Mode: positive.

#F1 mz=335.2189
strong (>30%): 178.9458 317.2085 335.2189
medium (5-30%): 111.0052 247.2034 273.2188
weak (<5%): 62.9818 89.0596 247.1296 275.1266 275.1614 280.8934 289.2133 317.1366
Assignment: C18H32NaO4+; most likely C18H32O4 as [M+Na]+. No structure assigned. Retention time: 1446 s.
Peaks: 111.0052: C3H4NaO3+; 247.1296: C13H20NaO3+ (loss of C5H12O); 247.2034: C15H28NaO+ (loss of C3H4O3); 273.2188: C17H30NaO+ (loss of CH2O3); 275.1614: C15H24NaO3+ (loss of C3H8O); 289.2133: C17H30NaO2+ (loss of CH2O2); 317.2085: C18H30NaO3+ (loss of H2O); 335.2189: precursor

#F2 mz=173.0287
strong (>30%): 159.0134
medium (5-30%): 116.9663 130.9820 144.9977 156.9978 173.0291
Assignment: Probably not a sample metabolite as such: magnesium adduct ion, MgC4H6N4ONa+. This scan alone may not settle the call. Retention time: 1447 s.

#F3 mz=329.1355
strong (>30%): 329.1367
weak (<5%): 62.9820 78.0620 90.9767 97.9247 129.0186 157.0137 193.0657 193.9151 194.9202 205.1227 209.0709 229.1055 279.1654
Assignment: Ion formula probably C17H22NaO5+. This scan alone may not settle the call. Retention time: 1447 s.

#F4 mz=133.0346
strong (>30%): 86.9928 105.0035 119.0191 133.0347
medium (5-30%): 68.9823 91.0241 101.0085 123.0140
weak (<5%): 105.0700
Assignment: Probably not a sample metabolite as such: magnesium adduct ion, MgC3H9O4+. Retention time: 1448 s.

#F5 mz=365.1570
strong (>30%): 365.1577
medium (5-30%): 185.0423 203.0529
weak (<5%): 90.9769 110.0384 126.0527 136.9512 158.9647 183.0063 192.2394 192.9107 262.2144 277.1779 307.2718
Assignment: C17H26NaO7+; most likely C17H26O7 as [M+Na]+. No structure assigned. Retention time: 1449 s.

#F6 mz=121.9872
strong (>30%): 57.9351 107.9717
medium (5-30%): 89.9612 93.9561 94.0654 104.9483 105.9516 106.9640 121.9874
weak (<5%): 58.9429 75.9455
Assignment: Reads as inorganic or metal-containing ion. Retention time: 1450 s.

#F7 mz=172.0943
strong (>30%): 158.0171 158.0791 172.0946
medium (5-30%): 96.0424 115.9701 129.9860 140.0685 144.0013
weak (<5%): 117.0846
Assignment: Probably not a sample metabolite as such: magnesium adduct ion, MgC7H16O3+. Retention time: 1450 s.

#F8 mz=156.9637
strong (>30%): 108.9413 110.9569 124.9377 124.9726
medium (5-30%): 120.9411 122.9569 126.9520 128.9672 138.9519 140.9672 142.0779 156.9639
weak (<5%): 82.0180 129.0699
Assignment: Reads as inorganic or metal-containing ion. Retention time: 1451 s.

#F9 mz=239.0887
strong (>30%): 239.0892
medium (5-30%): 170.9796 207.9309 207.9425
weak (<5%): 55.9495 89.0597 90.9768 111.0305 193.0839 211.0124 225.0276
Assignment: Losses from the precursor: CH2O2 to 193.0839. Fragments with one fitting formula: 89.0597 C4H9O2+. Retention time: 1451 s.

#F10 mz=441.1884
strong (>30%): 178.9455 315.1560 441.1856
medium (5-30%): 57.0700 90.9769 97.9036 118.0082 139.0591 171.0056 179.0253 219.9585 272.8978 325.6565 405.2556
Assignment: Ion formula probably C23H30NaO7+. Retention time: 1451 s.

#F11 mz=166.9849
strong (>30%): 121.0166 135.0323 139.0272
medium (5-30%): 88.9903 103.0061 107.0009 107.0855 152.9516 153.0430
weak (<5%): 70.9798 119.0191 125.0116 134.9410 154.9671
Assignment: Reads as inorganic or metal-containing ion. This scan alone may not settle the call. Retention time: 1451 s.

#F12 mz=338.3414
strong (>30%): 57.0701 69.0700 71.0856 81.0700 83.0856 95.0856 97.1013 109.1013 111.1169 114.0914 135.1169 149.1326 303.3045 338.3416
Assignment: C22H44NO+; most likely C22H43NO as [M+H]+. No structure assigned. Likely class: Fatty Acyls. Retention time: 1452 s.
Peaks: 57.0701: C4H9+; 69.0700: C5H9+; 71.0856: C5H11+; 81.0700: C6H9+; 83.0856: C6H11+; 95.0856: C7H11+; 97.1013: C7H13+; 109.1013: C8H13+; 111.1169: C8H15+; 114.0914: C6H12NO+; 135.1169: C10H15+; 149.1326: C11H17+; 303.3045: C22H39+ (loss of H2O + NH3); 338.3416: precursor

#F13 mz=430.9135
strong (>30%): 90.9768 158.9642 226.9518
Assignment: Probably not a sample metabolite as such: salt cluster ion, C6H6O12Na7+. Retention time: 1452 s.

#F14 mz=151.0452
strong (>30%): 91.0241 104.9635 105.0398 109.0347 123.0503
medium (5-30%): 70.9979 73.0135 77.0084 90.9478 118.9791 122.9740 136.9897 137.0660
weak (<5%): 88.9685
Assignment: Losses from the precursor: CO to 123.0503, C2H2O to 109.0347, CH2O2 to 105.0398, C2H4O2 to 91.0241. Retention time: 1453 s.

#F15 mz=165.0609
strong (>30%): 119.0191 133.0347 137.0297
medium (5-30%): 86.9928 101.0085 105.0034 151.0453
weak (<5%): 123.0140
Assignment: Probably not a sample metabolite as such: magnesium adduct ion, MgC4H13O5+. Retention time: 1454 s.

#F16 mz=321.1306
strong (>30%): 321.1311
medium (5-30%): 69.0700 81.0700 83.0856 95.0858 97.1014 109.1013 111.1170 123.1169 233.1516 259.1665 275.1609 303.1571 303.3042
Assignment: Ion formula probably C15H22NaO6+. This spectrum alone may not be enough to confirm it. Retention time: 1454 s.
Peaks: 69.0700: C5H9+; 81.0700: C6H9+; 83.0856: C6H11+; 95.0858: C7H11+; 97.1014: C7H13+; 109.1013: C8H13+; 111.1170: C8H15+; 123.1169: C9H15+; 233.1516: C13H22NaO2+ (loss of C2O4); 321.1311: precursor

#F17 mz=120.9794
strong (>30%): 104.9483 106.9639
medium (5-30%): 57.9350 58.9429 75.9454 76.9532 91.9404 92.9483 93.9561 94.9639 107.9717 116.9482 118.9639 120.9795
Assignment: Reads as inorganic or metal-containing ion. Retention time: 1456 s.

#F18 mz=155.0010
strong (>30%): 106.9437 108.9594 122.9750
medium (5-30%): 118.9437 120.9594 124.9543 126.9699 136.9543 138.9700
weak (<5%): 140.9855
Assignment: Losses from the precursor: CH4O to 122.9750, C2H6O to 108.9594. Retention time: 1456 s.

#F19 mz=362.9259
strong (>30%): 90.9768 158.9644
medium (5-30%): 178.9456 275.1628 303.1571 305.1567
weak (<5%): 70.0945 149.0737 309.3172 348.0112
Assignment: Probably not a sample metabolite as such: salt cluster ion, C5H5O10Na6+. This scan alone may not settle the call. Retention time: 1456 s.

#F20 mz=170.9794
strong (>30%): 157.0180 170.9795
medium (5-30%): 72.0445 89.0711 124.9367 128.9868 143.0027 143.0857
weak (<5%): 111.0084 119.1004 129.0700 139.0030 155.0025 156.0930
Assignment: Unknown. Retention time: 1456 s.

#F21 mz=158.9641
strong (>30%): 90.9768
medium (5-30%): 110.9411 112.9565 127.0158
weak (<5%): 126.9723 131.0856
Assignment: Reads as inorganic or metal-containing ion. Retention time: 1457 s.

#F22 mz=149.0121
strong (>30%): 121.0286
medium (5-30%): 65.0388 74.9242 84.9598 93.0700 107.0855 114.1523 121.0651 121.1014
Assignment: Reads as inorganic or metal-containing ion. This scan alone may not settle the call. Retention time: 1457 s.

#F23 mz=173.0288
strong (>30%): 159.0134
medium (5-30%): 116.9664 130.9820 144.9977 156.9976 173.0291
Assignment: Probably not a sample metabolite as such: magnesium adduct ion, MgC4H6N4ONa+. This scan alone may not settle the call. Retention time: 1458 s.

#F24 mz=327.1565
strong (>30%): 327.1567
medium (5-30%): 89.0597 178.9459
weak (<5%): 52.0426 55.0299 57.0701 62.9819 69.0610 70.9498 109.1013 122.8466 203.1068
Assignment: Ion formula probably C18H24NaO4+. This scan alone may not settle the call. Retention time: 1458 s.

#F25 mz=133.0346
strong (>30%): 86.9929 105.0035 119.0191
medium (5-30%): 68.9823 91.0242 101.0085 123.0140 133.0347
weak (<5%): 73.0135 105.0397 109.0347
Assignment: Probably not a sample metabolite as such: magnesium adduct ion, MgC3H9O4+. Retention time: 1458 s.

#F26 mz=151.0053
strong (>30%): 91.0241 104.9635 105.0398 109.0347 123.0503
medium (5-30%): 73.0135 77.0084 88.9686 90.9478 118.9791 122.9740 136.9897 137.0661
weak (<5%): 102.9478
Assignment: Probably not a sample metabolite as such: iron adduct ion, FeC3H11O3+. This scan alone may not settle the call. Retention time: 1459 s.

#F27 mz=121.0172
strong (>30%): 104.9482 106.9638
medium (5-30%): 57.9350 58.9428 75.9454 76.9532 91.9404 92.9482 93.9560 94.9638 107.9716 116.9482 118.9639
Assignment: Reads as inorganic or metal-containing ion. Retention time: 1459 s.

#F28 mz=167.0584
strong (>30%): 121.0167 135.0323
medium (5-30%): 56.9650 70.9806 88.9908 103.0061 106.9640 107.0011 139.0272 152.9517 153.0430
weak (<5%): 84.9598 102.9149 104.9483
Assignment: Probably not a sample metabolite as such: magnesium adduct ion, MgC4H15O3S+. Retention time: 1460 s.

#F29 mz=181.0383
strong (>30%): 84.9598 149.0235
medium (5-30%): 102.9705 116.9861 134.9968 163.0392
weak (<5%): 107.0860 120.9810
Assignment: Probably not a sample metabolite as such: calcium adduct ion, CaC4H13O5+. Retention time: 1460 s.

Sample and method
Mass spectrometer: Q Exactive HF
Study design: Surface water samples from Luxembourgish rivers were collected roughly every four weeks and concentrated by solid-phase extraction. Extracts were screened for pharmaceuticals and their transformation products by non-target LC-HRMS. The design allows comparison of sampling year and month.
Method: LC-HRMS Q Exactive HF, positive mode
Setting: river, Luxembourg monitoring
Extract: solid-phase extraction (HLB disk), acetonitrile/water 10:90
Material: river surface water
Project: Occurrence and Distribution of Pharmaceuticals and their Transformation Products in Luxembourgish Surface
